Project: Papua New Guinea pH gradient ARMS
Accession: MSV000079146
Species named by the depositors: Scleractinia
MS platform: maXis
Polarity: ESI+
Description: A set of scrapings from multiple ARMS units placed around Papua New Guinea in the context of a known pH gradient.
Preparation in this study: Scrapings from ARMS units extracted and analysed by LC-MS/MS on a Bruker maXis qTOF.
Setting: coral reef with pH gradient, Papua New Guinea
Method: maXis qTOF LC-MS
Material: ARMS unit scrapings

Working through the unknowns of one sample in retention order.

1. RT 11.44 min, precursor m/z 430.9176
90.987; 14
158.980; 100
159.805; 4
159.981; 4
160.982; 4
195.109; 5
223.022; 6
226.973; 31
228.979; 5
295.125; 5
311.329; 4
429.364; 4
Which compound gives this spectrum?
Likely inorganic or metal-containing ion.

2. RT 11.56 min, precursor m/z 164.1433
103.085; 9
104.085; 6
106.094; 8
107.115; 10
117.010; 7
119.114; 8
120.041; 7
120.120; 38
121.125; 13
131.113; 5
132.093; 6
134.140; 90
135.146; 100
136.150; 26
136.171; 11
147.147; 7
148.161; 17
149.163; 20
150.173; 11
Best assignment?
Tentative composition C11H18N+. This scan alone may not settle the call. Some main peaks are unassigned, so the spectrum may be mixed.

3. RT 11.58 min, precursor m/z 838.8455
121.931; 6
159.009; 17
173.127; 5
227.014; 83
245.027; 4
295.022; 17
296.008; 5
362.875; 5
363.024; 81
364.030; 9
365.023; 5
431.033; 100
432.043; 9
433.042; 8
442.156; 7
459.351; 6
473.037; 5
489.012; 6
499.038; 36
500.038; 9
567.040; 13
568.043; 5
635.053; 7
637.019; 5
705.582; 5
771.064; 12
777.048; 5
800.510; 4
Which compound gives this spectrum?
Reads as salt cluster ion (C12H8O20F6Na11+). This scan alone may not settle the call.

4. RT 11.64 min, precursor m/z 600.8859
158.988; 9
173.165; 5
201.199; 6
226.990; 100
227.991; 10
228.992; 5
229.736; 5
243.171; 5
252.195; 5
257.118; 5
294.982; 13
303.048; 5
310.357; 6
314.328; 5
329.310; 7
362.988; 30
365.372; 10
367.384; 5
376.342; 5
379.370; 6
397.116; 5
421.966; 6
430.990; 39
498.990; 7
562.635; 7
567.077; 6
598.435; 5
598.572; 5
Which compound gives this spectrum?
Likely inorganic or metal-containing ion. This scan alone may not settle the call.

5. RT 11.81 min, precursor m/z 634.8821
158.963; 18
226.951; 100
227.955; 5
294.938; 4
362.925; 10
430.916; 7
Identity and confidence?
Likely inorganic or metal-containing ion.

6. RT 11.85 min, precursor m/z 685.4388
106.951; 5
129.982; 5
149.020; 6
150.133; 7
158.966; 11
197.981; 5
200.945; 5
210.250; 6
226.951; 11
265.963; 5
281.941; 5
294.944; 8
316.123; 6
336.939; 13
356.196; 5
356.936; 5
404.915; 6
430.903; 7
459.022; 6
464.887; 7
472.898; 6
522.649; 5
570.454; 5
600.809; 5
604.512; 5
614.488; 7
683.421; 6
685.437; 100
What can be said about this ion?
Tentative composition C42H63NaO4P+. This ion alone may not settle the call.

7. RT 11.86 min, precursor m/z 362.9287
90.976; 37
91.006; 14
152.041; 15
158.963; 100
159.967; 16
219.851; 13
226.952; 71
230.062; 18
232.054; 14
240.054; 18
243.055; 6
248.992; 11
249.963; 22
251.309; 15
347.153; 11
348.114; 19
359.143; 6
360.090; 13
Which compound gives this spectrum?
Likely inorganic or metal-containing ion. This scan alone may not settle the call.

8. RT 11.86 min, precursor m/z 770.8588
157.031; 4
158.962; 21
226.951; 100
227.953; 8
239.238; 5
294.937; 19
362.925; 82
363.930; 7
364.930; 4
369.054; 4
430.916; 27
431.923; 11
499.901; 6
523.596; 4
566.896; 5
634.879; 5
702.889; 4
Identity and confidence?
Reads as salt cluster ion (C11H7O18F6Na10+). This scan alone may not settle the call.
